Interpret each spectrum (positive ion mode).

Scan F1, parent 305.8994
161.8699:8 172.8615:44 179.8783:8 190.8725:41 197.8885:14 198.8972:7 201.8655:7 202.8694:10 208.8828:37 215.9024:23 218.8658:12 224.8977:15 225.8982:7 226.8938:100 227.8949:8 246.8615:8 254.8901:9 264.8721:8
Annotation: Reads as inorganic or metal-containing ion. (p = 0.80). It comes off at 738 s.

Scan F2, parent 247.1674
107.0613:11[C6H7N2+] 118.0984:3 122.0775:2 124.0866:100[C6H10N3+] 125.0900:17 126.0939:2 147.0667:2 148.0877:37[C8H10N3+] 149.0929:7 159.0996:2 163.1252:7 165.1123:14 167.0764:2 175.0949:2 186.1048:2 188.1255:2 189.1103:4 219.0768:3
Annotation: Composition C12H19N6+; not identified further. This scan alone may not settle the call. (p = 0.96). It comes off at 729 s.

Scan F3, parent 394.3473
134.0965:18[C9H12N+] 135.0992:3 148.1105:1 170.9954:1 184.0736:1 237.1566:1 266.1939:1 285.9258:1 296.1143:1 308.1349:1 322.2532:7[C23H32N+] 323.2605:3[C23H33N+•] 394.3477:100[precursor]
Annotation: Likely formula C28H43N ([M+H]+, ion C28H44N+). This scan alone may not settle the call. (p = 0.76). It comes off at 596 s.
Structure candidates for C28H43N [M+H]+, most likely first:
0.30 DODPA, CC(C)(C)CC(C)(C)c1ccc(Nc2ccc(C(C)(C)CC(C)(C)C)cc2)cc1
0.11 CCCCCC(C)(C)c1ccc(Nc2ccc(C(C)(C)CCCCC)cc2)cc1
0.04 CCC(C)(C)C(C)(C)c1ccc(Nc2ccc(C(C)(C)C(C)(C)CC)cc2)cc1
0.55 not listed

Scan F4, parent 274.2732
102.0931:4 106.0847:2 149.0398:2 157.0875:2 163.0288:3 169.0821:2 204.0923:2 221.0170:2 230.2477:8[C14H32NO+] 239.1285:4 245.0022:2 256.2625:18[C16H34NO+] 257.2623:3 274.2730:100[precursor]
Annotation: Composition C16H36NO2+; not identified further. (p = 0.94). It comes off at 318 s.
Structure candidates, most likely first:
0.22 Palmitic acid, CCCCCCCCCCCCCCCC(=O)O as [M+NH4]+
0.09 Lauryldiethanolamine, CCCCCCCCCCCCN(CCO)CCO as [M+H]+
0.69 not listed

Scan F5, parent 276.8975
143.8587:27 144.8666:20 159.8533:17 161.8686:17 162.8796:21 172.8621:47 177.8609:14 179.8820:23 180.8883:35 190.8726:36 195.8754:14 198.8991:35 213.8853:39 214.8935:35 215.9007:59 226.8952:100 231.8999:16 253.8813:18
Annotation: Reads as inorganic or metal-containing ion. (p = 0.80). It comes off at 743 s.

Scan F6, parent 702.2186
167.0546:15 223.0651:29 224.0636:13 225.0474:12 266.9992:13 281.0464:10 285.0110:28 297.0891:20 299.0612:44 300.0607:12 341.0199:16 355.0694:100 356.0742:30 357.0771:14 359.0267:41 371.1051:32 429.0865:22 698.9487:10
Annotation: Reads as siloxane background ion. (p = 0.95). It comes off at 572 s.

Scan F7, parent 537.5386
281.2964:12[C18H37N2+] 282.2805:100[C18H36NO+] 283.2841:14 284.2866:2 299.3058:19[C18H39N2O+] 537.5451:3
Annotation: Likely N-[2-(hexadecanoylamino)ethyl]hexadecanamide, CCCCCCCCCCCCCCCC(=O)NCCNC(=O)CCCCCCCCCCCCCCC or a close isomer (C34H68N2O2, [M+H]+). Likely class: Fatty Acyls. (p = 0.72). It comes off at 676 s.
Structure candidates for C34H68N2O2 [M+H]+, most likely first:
0.72 N-[2-(hexadecanoylamino)ethyl]hexadecanamide, CCCCCCCCCCCCCCCC(=O)NCCNC(=O)CCCCCCCCCCCCCCC
0.28 not listed

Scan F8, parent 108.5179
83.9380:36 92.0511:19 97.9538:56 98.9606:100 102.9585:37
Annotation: Reads as inorganic or metal-containing ion. (p = 0.80). It comes off at 731 s.

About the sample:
Mass spectrometer: maXis
Run details: blank injection
Study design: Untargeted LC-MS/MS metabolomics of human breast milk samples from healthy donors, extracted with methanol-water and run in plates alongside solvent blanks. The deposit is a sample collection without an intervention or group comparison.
Keywords: breast milk, GNPS, SEED CMI
